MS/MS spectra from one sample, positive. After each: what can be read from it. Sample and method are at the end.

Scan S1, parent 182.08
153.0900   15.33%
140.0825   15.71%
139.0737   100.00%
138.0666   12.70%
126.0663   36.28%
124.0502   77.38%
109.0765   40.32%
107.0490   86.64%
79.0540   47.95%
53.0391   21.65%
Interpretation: Small ions: 138.0666 C6H8N3O+, 126.0663 C5H8N3O+, 124.0502 C5H6N3O+, 107.0490 C7H7O+, 79.0540 C6H7+. Elutes at 283 s.

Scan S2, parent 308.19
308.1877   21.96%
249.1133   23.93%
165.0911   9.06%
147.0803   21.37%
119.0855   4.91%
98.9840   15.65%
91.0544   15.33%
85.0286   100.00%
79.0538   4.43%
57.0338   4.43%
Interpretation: Small ions: 91.0544 C7H7+, 85.0286 C4H5O2+. Often a marker: 91.0544 (benzyl or tropylium); isomers are possible. Elutes at 283 s.

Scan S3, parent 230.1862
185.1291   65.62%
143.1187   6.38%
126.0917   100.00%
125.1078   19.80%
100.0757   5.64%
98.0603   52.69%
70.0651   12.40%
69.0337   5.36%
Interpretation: Small ions: 126.0917 C7H12NO+, 125.1078 C7H13N2+, 100.0757 C5H10NO+, 98.0603 C5H8NO+, 70.0651 C4H8N+, 69.0337 C4H5O+. Elutes at 284 s.

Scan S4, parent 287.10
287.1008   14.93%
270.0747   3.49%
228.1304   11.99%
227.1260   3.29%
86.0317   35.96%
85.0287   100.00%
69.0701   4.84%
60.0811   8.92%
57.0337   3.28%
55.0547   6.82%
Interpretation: Small ions: 85.0287 C4H5O2+, 60.0811 C3H10N+. Often a marker: 85.0287 (the acylcarnitine marker); isomers are possible. Elutes at 285 s.

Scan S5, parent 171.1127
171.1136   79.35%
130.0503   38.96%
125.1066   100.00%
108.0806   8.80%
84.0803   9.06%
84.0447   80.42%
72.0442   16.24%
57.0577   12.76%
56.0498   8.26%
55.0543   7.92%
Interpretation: Small ions: 108.0806 C7H10N+, 84.0803 C5H10N+, 84.0447 C4H6NO+, 72.0442 C3H6NO+, 56.0498 C3H6N+, 55.0543 C4H7+. Often a marker: 84.0447 (glutamate or glutamine fragment); isomers are possible. Elutes at 285 s.

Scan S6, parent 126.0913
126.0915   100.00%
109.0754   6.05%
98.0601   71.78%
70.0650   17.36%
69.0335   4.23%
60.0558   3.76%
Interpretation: Small ions: 98.0601 C5H8NO+, 70.0650 C4H8N+, 69.0335 C4H5O+. Often a marker: 70.0650 (proline immonium); isomers are possible. Elutes at 285 s.

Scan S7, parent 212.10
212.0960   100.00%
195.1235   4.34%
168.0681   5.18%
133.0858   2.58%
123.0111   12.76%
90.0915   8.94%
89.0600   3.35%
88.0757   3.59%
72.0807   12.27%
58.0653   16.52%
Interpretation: Small ions: 133.0858 C6H13O3+, 90.0915 C4H12NO+, 89.0600 C4H9O2+, 88.0757 C4H10NO+, 72.0807 C4H10N+, 58.0653 C3H8N+. Often a marker: 133.0858 (polyethylene glycol unit), 89.0600 (polyethylene glycol unit); isomers are possible. Elutes at 286 s.

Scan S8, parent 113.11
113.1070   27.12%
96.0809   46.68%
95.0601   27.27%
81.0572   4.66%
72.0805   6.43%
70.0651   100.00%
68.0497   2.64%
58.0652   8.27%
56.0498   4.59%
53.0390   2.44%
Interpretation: Unknown. Elutes at 286 s.

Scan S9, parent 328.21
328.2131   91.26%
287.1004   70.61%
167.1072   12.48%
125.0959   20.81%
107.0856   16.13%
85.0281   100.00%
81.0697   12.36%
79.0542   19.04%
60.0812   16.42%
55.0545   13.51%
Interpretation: Small ions: 125.0959 C8H13O+, 107.0856 C8H11+, 85.0281 C4H5O2+, 81.0697 C6H9+, 79.0542 C6H7+, 60.0812 C3H10N+, 55.0545 C4H7+. Often a marker: 85.0281 (the acylcarnitine marker); isomers are possible. Elutes at 286 s.

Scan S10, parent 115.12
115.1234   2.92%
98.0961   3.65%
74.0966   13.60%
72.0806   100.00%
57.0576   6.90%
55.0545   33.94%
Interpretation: Unknown. Elutes at 286 s.

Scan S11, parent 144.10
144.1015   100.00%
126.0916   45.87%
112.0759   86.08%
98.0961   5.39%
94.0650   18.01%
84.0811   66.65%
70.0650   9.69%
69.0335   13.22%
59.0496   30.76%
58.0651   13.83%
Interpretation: Small ions: 98.0961 C6H12N+, 70.0650 C4H8N+, 69.0335 C4H5O+, 58.0651 C3H8N+. Elutes at 286 s.

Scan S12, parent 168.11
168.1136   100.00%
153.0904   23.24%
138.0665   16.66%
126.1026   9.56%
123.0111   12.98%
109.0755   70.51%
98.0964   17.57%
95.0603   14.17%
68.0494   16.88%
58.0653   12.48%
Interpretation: Small ions: 126.1026 C6H12N3+, 98.0964 C6H12N+, 58.0653 C3H8N+. Elutes at 287 s.

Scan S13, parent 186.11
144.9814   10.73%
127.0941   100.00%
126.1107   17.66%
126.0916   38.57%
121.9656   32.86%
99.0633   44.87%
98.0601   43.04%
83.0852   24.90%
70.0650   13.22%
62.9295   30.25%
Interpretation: No annotation. Elutes at 288 s.

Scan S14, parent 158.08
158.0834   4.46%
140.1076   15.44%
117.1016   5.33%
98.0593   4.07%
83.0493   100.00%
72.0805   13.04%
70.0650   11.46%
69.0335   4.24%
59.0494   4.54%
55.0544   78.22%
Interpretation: Small ions: 83.0493 C5H7O+, 72.0805 C4H10N+, 70.0650 C4H8N+, 55.0544 C4H7+. Elutes at 288 s.

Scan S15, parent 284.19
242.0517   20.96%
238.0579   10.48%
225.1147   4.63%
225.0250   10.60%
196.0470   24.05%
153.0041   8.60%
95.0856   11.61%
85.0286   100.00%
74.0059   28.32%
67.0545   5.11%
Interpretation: Small ions: 95.0856 C7H11+, 67.0545 C5H7+. Elutes at 288 s.

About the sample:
Organism: Homo sapiens
Mass spectrometer: Q Exactive
Study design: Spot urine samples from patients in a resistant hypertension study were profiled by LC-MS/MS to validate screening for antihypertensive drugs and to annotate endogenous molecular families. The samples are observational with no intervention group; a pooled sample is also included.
Extract: chloroform/methanol/water (1:3:1)
Smoking: NonSmoker
Material: urine
Clinical group: resistant hypertension patients
Method: pHILIC, Q Exactive, positive mode MS/MS
Dataset: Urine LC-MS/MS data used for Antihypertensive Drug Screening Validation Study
